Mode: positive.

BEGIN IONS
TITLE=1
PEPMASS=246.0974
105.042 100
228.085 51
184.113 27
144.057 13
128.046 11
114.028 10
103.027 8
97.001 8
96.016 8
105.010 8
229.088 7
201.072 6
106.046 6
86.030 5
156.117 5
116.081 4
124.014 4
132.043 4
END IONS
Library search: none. Candidate ion formulas, none certain: C10H16NO6+ (36% of fragment height). The first would be C10H15NO6 as [M+H]+. Mass differences fit H2O to 228.085. Observed at 154 s.

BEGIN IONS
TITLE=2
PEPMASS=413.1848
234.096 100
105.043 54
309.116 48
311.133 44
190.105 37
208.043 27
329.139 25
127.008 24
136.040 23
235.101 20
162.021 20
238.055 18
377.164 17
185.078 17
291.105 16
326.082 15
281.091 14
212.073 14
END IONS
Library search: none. No confident formula. Mass differences fit 2 H2O to 377.164. Observed at 125 s.

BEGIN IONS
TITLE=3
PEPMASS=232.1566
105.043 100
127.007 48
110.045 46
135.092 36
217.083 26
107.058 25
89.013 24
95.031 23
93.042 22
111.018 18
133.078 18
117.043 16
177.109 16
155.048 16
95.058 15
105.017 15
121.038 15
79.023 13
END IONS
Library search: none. No confident formula. Small ions: 135.092 C8H11N2+. Observed at 195 s.

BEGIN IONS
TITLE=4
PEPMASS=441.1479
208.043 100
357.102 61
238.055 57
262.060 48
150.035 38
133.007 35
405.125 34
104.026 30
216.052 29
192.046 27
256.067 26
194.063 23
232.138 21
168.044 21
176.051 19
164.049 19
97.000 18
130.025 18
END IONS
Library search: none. No confident formula. Mass differences fit 2 H2O to 405.125. Observed at 29 s.

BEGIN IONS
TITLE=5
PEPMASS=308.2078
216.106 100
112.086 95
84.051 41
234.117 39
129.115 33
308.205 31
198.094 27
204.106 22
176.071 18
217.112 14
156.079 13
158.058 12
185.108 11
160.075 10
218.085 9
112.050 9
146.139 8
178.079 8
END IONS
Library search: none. No confident formula. Small ions: 146.139 C5H16N5+, 112.050 C4H6N3O+. Observed at 12 s.

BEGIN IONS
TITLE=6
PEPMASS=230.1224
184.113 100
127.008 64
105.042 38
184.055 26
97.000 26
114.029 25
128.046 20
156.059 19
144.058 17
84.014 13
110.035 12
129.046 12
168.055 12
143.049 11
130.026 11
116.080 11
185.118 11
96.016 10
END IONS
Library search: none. No confident formula. Observed at 154 s.

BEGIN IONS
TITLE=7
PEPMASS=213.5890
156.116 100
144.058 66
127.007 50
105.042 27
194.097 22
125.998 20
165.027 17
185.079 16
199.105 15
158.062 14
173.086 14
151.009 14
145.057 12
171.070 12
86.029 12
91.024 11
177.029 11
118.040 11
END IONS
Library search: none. No confident formula. Observed at 149 s.

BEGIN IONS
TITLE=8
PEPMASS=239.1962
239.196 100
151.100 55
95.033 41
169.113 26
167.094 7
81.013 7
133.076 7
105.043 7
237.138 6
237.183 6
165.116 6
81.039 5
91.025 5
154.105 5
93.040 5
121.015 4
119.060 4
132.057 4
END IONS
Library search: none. No confident formula. Observed at 196 s.

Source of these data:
Source: Boletus fibrillosus
MS platform: impact HD
Study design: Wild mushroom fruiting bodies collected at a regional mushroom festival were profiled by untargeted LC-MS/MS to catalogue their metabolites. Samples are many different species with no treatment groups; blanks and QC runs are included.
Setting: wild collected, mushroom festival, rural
Extract: methanol
Material: mushroom fruiting body tissue
Study: Mount Pisgah Mushrooms 2019 Samples
Keywords: Mushrooms, Mount Pisgah
